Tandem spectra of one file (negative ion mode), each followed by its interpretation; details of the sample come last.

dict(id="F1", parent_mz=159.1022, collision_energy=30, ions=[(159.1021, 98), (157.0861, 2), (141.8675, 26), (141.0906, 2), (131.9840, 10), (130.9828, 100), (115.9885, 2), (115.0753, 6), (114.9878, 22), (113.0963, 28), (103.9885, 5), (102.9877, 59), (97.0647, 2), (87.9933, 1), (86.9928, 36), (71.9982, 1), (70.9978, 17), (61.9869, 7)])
Ion formula probably C8H15O3-. Much of the strong signal is not assigned to this ion. The spectrum may be mixed. Retention 166 s.

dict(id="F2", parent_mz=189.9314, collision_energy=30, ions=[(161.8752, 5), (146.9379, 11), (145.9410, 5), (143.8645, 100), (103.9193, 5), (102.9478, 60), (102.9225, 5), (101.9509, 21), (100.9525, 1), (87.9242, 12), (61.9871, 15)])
Likely inorganic or metal-containing ion. The spectrum may be mixed. Retention 166 s.

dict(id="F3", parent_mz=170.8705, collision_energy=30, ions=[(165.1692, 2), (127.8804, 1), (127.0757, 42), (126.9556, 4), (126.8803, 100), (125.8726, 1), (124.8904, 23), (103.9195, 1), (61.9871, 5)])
Likely inorganic or metal-containing ion. The spectrum may be mixed. Retention 171 s.

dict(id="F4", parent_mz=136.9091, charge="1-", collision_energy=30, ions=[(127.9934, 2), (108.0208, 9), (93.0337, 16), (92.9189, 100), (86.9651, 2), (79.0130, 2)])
Mass differences fit CO2 to 92.9189. Retention 171 s.

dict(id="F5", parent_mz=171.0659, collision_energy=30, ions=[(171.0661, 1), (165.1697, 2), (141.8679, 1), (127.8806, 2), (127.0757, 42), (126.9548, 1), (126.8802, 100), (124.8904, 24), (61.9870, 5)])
Ion formula C8H11O4-; adduct and structure open. A better scan would help confirm this. Much of the strong signal is not assigned to this ion. The spectrum may be mixed. Retention 171 s.

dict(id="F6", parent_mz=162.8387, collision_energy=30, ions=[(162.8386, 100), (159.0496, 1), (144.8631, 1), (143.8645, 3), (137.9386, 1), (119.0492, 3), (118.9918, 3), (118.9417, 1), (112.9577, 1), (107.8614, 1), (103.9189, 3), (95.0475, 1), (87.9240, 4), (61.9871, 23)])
Likely inorganic or metal-containing ion. Retention 173 s.

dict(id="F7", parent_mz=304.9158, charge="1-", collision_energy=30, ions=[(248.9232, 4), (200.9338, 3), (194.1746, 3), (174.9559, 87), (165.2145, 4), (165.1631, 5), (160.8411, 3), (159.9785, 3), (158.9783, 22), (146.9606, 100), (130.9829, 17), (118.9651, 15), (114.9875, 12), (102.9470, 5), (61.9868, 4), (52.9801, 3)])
Likely inorganic or metal-containing ion. Retention 173 s.

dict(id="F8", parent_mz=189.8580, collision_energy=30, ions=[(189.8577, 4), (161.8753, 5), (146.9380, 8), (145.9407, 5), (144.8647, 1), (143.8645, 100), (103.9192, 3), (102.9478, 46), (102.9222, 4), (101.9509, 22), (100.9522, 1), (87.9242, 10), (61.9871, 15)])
Likely inorganic or metal-containing ion. Retention 174 s.

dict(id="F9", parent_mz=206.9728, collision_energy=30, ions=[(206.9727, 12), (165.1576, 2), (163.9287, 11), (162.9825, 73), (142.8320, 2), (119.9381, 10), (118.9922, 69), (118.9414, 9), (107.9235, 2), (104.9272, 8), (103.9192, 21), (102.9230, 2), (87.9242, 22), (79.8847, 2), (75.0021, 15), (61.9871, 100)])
Likely inorganic or metal-containing ion. Retention 174 s.

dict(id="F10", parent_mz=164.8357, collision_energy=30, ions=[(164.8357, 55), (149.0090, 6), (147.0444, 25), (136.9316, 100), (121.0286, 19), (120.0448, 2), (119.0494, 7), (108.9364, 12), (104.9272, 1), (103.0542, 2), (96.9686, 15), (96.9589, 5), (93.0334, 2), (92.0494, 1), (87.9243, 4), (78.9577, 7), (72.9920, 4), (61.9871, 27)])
Likely inorganic or metal-containing ion. The spectrum may be mixed. Retention 175 s.

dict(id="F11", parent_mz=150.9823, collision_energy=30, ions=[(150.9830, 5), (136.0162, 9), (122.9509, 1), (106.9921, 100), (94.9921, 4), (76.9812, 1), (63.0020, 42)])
Ion formula probably C2H3N2O4S-. Retention 175 s.

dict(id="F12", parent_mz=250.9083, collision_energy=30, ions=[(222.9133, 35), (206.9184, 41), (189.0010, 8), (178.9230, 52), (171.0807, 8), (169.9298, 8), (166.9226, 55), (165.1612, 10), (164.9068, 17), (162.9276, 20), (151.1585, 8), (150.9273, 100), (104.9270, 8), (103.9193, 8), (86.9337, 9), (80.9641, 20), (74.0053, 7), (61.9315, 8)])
Likely inorganic or metal-containing ion. A better scan would help confirm this. Retention 177 s.

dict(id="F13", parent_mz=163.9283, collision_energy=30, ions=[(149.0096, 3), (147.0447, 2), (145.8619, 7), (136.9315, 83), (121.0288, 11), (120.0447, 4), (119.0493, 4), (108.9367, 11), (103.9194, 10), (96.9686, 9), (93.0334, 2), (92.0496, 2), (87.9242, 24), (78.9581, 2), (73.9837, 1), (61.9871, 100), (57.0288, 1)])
Likely inorganic or metal-containing ion. Retention 177 s.

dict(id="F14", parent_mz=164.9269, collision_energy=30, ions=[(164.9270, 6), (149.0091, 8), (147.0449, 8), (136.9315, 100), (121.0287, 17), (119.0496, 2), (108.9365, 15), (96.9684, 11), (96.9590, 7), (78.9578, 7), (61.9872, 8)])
Likely inorganic or metal-containing ion. Retention 178 s.

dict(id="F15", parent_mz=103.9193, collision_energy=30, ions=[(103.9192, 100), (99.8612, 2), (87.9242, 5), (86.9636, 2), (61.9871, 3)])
Likely inorganic or metal-containing ion. Retention 179 s.

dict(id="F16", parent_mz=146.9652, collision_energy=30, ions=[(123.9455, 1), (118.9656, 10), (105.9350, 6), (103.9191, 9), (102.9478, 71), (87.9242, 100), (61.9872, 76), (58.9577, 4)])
Likely inorganic or metal-containing ion. The spectrum may be mixed. Retention 180 s.

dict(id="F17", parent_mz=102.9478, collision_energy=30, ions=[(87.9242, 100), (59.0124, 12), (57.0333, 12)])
Likely inorganic or metal-containing ion. A better scan would help confirm this. Retention 180 s.

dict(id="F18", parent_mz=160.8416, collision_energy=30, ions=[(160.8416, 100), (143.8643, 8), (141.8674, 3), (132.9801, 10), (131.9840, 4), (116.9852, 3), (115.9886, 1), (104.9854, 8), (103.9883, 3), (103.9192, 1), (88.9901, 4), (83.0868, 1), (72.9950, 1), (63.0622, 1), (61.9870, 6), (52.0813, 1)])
Likely inorganic or metal-containing ion. Retention 181 s.

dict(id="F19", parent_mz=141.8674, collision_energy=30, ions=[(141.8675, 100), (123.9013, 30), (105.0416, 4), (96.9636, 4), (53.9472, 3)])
Likely inorganic or metal-containing ion. Retention 182 s.

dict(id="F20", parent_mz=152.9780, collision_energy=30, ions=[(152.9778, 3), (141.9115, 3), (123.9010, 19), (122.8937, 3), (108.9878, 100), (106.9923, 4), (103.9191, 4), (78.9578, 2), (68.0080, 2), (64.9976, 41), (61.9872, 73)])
Likely inorganic or metal-containing ion. Retention 183 s.

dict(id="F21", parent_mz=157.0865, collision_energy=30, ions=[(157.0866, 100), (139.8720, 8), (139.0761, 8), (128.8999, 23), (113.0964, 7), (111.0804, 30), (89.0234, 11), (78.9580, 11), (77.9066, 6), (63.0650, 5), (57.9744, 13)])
Mass differences fit H2O to 139.0761, CO2 to 113.0964, CH2O2 to 111.0804, C5H8 to 89.0234. Retention 183 s.

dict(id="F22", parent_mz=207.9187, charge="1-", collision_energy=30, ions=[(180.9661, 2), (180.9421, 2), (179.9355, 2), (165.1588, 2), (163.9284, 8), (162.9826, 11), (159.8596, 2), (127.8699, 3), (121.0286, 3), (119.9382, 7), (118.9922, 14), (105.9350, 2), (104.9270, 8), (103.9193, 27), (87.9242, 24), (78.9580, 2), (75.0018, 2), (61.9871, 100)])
Likely inorganic or metal-containing ion. Retention 184 s.

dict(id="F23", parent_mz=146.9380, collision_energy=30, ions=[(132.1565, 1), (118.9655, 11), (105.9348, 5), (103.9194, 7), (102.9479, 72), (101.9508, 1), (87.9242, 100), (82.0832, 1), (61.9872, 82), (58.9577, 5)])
Likely inorganic or metal-containing ion. Retention 185 s.

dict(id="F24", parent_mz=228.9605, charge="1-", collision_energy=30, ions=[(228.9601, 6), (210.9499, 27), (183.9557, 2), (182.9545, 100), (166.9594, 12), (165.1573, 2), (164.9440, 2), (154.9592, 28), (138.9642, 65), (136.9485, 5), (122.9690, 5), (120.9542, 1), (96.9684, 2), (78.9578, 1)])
Likely inorganic or metal-containing ion. Retention 186 s.

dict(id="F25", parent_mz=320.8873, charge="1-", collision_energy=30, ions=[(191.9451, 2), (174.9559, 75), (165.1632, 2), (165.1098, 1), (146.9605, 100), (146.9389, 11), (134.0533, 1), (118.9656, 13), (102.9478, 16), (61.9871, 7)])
Likely inorganic or metal-containing ion. Retention 186 s.

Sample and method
Sample origin: Homo sapiens
Mass spectrometer: Thermo Q Exactive Orbitrap
Preparation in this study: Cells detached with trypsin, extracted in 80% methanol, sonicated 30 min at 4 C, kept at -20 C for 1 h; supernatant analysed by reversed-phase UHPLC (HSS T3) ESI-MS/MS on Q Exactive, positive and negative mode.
Method: negative mode, reversed phase
Time: 24 h
Treatment: normoxia (control)
Strain: 5637 bladder cancer cell line
Material: cultured cells
Title: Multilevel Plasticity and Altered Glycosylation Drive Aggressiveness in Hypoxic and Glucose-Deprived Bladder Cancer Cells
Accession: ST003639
